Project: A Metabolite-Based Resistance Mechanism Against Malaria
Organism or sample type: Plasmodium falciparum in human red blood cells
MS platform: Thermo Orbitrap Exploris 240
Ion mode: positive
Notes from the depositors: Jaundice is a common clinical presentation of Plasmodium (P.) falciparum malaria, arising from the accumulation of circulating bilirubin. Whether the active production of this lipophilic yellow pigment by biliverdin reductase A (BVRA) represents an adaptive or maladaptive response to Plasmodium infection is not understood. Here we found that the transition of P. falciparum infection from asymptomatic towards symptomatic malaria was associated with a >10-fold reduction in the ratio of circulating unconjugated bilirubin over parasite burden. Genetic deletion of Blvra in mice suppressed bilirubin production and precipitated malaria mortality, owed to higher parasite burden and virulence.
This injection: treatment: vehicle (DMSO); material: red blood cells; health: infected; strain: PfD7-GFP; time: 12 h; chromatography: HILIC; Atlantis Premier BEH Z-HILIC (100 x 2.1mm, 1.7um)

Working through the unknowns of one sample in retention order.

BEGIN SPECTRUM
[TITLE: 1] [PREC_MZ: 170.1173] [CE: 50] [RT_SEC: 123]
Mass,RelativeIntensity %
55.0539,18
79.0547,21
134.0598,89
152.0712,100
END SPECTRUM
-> Ion formula C9H16NO2+; adduct and structure open. A better scan would help confirm this. Much of the strong signal is not assigned to this ion. The spectrum may be mixed.

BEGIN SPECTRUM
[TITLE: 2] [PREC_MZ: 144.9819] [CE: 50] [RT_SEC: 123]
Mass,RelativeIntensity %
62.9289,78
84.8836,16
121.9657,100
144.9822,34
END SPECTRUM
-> Likely inorganic or metal-containing ion. A better scan would help confirm this.

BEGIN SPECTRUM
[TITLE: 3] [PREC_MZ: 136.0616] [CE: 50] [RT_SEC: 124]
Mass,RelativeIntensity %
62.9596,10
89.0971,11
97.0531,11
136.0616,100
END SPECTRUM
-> Ion formula probably C5H6N5+.

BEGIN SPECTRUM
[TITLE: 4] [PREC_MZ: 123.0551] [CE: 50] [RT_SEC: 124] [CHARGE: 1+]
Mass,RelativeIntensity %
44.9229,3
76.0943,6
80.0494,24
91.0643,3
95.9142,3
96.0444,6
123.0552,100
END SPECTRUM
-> [M+H]+ of C6H6N2O; best candidate, uncertain: Nicotinamide, NC(=O)c1cccnc1.
Candidates for C6H6N2O [M+H]+, with the chance of each: 0.61 Nicotinamide, NC(=O)c1cccnc1; 0.31 Isonicotinamide, NC(=O)c1ccncc1; 0.08 not listed
Peak formulas, by exact mass: 80.0494 = C5H6N+ (loss of HNCO); 96.0444 = C5H6NO+ (loss of HCN); 123.0552 = C6H7N2O+ precursor

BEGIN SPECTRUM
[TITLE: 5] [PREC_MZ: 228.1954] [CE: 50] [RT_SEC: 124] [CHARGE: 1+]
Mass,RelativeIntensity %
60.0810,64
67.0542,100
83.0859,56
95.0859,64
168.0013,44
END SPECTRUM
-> Likely formula C13H25NO2 ([M+H]+, ion C13H26NO2+).
Peak formulas, by exact mass: 60.0810 = C3H10N+ (loss of C10H16O2); 67.0542 = C5H7+ (loss of C8H19NO2); 83.0859 = C6H11+ (loss of C7H15NO2); 95.0859 = C7H11+ (loss of C6H15NO2)

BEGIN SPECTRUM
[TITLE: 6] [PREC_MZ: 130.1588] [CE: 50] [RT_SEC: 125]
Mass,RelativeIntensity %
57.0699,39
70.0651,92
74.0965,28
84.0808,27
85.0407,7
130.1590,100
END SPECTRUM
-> Ion formula C8H20N+; adduct and structure open.

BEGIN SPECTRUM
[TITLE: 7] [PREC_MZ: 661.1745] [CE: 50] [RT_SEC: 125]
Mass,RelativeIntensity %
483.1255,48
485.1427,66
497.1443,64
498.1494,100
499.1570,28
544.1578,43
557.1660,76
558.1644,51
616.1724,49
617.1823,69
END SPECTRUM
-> Ion formula probably C29H34NaO16+. A better scan would help confirm this. The spectrum may be mixed.
Peak formulas, by exact mass: 483.1255 = C23H24NaO10+ (loss of C6H10O6); 497.1443 = C26H25O10+ (loss of C3H9NaO6); 498.1494 = C24H27NaO10+•; 499.1570 = C24H28NaO10+ (loss of C5H6O6); 544.1578 = C27H28O12+•; 557.1660 = C28H29O12+ (loss of CH5NaO4); 617.1823 = C28H34NaO14+ (loss of CO2)

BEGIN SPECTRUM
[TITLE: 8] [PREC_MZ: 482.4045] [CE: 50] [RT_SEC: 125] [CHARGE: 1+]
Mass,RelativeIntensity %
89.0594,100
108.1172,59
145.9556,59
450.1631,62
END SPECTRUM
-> Ion formula C25H56NO7+; adduct and structure open. A better scan would help confirm this. Much of the strong signal is not assigned to this ion.

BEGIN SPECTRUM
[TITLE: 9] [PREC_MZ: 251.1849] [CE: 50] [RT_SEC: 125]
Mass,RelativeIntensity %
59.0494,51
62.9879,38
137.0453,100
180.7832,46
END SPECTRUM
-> Ion formula C12H27O5+; adduct and structure open. A better scan would help confirm this.

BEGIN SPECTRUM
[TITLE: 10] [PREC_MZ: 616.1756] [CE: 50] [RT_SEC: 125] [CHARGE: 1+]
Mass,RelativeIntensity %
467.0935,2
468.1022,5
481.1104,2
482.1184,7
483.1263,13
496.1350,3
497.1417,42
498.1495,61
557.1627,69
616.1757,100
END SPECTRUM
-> Ranked ion formulas (unconfirmed): C28H30N3O13+ (100% of fragment height).

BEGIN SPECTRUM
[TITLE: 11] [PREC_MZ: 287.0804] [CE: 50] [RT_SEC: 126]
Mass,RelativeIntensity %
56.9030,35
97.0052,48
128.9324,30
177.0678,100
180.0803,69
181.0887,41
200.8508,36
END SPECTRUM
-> Ion formula probably C9H21O6P2+. A better scan would help confirm this. Much of the strong signal is not assigned to this ion.

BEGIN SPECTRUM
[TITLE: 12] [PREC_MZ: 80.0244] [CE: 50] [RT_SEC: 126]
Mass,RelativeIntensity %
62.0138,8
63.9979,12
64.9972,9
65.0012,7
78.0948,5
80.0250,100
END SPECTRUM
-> Ion formula C2H7OS+; adduct and structure open. What was isolated is the M+1 isotope of that ion.

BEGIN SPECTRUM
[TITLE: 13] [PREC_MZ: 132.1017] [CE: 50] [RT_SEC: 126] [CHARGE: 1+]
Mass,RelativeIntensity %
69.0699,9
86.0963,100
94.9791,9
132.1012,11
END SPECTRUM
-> Likely formula C6H13NO2 ([M+H]+, ion C6H14NO2+). Class: Carboxylic acids and derivatives.
Candidates for C6H13NO2 [M+H]+, with the chance of each: 0.37 Leucine, CC(C)CC(N)C(=O)O; 0.06 Isoleucine, CCC(C)C(N)C(=O)O; 0.03 Norleucine, CCCCC(N)C(=O)O; 0.54 not listed
Peak formulas, by exact mass: 69.0699 = C5H9+ (loss of CH5NO2); 86.0963 = C5H12N+ (loss of CH2O2); 132.1012 = C6H14NO2+ precursor

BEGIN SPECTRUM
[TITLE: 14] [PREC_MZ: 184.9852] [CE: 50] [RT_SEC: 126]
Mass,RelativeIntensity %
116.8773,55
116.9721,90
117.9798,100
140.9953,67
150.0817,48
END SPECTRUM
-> Likely inorganic or metal-containing ion.

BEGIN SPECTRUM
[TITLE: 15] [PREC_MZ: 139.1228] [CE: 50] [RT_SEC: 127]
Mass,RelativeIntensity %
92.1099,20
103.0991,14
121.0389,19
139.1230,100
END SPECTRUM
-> Ion formula probably C8H15N2+. The spectrum may be mixed.

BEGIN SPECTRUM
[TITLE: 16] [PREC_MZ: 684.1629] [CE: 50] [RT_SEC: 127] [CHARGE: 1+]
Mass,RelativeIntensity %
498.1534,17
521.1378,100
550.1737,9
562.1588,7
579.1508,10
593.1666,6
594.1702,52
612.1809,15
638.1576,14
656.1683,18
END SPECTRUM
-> Neutral losses: CO to 656.1683, CH2O2 to 638.1576.

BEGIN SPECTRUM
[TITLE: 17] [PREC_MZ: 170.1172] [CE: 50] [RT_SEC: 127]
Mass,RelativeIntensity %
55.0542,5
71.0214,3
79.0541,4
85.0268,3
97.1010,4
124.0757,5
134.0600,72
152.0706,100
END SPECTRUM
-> Ion formula probably C9H16NO2+. A better scan would help confirm this. Much of the strong signal is not assigned to this ion. The spectrum may be mixed.

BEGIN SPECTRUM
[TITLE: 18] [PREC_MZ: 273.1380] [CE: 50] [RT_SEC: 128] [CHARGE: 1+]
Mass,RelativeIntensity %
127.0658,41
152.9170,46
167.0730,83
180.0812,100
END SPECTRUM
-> Ion formula C19H17N2+; adduct and structure open. A better scan would help confirm this.
Candidates for C19H16N2 [M+H]+, with the chance of each: 0.30 N,N'-diphenylbenzenecarboximidamide, c1ccc(N=C(Nc2ccccc2)c2ccccc2)cc1; 0.10 N-(benzhydrylideneamino)aniline, c1ccc(NN=C(c2ccccc2)c2ccccc2)cc1; 0.03 1,3-diphenyl-2H-benzimidazole, c1ccc(N2CN(c3ccccc3)c3ccccc32)cc1; 0.57 not listed
Peak formulas, by exact mass: 167.0730 = C12H9N+•; 180.0812 = C13H10N+ (loss of C6H7N)

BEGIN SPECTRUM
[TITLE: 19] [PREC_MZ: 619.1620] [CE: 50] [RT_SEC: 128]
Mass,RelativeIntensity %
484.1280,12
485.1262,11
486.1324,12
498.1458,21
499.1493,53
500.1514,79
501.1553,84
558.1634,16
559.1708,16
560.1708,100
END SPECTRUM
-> Ranked ion formulas (unconfirmed): C35H28FN4O2S2+ (97% of fragment height). The spectrum may be mixed.

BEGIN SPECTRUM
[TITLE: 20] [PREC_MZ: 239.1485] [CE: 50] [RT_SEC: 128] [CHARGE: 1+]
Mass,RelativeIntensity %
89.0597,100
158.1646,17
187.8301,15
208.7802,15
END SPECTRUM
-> [M+H]+ of C10H22O6; best candidate, uncertain: pentaethylene glycol, OCCOCCOCCOCCOCCO.
Candidates for C10H22O6 [M+H]+, with the chance of each: 0.52 pentaethylene glycol, OCCOCCOCCOCCOCCO; 0.48 not listed
Peak formulas, by exact mass: 89.0597 = C4H9O2+ (loss of C6H14O4)

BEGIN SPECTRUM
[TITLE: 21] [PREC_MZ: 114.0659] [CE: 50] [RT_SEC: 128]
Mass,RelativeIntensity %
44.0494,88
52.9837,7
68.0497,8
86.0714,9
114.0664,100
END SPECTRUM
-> [M+H]+ of C4H7N3O, probably Creatinine, CN1CC(=O)NC1=N.
Candidates for C4H7N3O [M+H]+, with the chance of each: 0.85 Creatinine, CN1CC(=O)NC1=N; 0.15 not listed
Peak formulas, by exact mass: 44.0494 = C2H6N+ (loss of C2H2N2O); 86.0714 = C3H8N3+ (loss of CO); 114.0664 = C4H8N3O+ precursor

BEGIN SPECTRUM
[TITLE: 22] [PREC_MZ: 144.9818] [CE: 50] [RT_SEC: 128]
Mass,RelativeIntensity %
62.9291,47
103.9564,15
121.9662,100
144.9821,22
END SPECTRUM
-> Likely inorganic or metal-containing ion.

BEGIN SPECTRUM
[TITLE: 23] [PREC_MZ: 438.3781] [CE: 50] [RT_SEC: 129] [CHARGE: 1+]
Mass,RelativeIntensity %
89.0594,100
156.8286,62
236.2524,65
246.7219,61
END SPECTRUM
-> Ion formula probably C23H52NO6+. A better scan would help confirm this. Much of the strong signal is not assigned to this ion.

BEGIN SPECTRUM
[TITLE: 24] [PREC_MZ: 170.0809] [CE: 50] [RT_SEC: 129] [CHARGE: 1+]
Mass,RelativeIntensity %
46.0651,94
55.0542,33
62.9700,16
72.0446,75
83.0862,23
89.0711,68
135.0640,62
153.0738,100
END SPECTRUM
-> Ion formula probably C8H12NO3+. Much of the strong signal is not assigned to this ion.

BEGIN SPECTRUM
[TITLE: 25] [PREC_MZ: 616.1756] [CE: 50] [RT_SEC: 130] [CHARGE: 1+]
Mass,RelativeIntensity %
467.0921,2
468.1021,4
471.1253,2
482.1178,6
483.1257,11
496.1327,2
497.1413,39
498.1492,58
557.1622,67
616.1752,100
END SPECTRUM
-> Ranked ion formulas (unconfirmed): C28H30N3O13+ (98% of fragment height).

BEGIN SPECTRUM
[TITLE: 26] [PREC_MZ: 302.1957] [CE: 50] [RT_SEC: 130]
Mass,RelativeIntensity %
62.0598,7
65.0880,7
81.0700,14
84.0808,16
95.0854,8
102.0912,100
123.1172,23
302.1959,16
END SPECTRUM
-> [M+H]+ of C15H27NO5; best candidate, uncertain: CC1(C)CC(OC(=O)CCC(=O)O)CC(C)(C)N1CCO.
Candidates for C15H27NO5 [M+H]+, with the chance of each: 0.64 CC1(C)CC(OC(=O)CCC(=O)O)CC(C)(C)N1CCO; 0.05 CC1(C)CC(O)CC(C)(C)N1CCOC(=O)CCC(=O)O; 0.04 CCON1C(C)(C)CC(OC(=O)CCC(=O)O)CC1(C)C; 0.03 CC(O)N1C(C)(C)CC(OC(=O)CCC(=O)O)CC1(C)C; 0.24 not listed
Peak formulas, by exact mass: 62.0598 = C2H8NO+; 81.0700 = C6H9+; 84.0808 = C5H10N+; 95.0854 = C7H11+; 102.0912 = C5H12NO+; 123.1172 = C9H15+ (loss of C6H13NO5); 302.1959 = C15H28NO5+ precursor

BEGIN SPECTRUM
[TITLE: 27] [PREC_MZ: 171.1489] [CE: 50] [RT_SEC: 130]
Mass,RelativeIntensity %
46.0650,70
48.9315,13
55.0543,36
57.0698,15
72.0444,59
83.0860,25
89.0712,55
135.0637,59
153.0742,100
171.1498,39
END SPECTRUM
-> Ion formula C9H19N2O+; adduct and structure open.
Peak formulas, by exact mass: 46.0650 = C2H8N+ (loss of C7H11NO); 55.0543 = C4H7+ (loss of C5H12N2O); 57.0698 = C4H9+ (loss of C5H10N2O); 72.0444 = C3H6NO+ (loss of C6H13N); 83.0860 = C6H11+ (loss of C3H8N2O); 89.0712 = C3H9N2O+ (loss of C6H10); 171.1498 = C9H19N2O+ precursor

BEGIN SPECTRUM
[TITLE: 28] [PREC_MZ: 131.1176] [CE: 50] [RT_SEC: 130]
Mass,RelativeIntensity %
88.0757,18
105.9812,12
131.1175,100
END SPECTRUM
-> Likely formula C6H14N2O ([M+H]+, ion C6H15N2O+). A better scan would help confirm this.
Peak formulas, by exact mass: 88.0757 = C4H10NO+ (loss of C2H5N); 131.1175 = C6H15N2O+ precursor

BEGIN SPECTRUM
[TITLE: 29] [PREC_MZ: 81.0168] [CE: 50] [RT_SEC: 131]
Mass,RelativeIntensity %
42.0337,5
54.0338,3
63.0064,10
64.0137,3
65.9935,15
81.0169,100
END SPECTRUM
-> Neutral losses: H2O to 63.0064. Low-mass fragments fit 42.0337 C2H4N+.

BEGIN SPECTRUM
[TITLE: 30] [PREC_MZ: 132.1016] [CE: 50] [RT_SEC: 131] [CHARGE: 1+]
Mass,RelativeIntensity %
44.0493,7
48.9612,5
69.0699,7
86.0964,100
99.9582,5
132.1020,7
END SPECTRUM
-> Likely formula C6H13NO2 ([M+H]+, ion C6H14NO2+).
Candidates for C6H13NO2 [M+H]+, with the chance of each: 0.34 Leucine, CC(C)CC(N)C(=O)O; 0.66 not listed
Peak formulas, by exact mass: 44.0493 = C2H6N+ (loss of C4H8O2); 69.0699 = C5H9+ (loss of CH5NO2); 86.0964 = C5H12N+ (loss of CH2O2); 132.1020 = C6H14NO2+ precursor
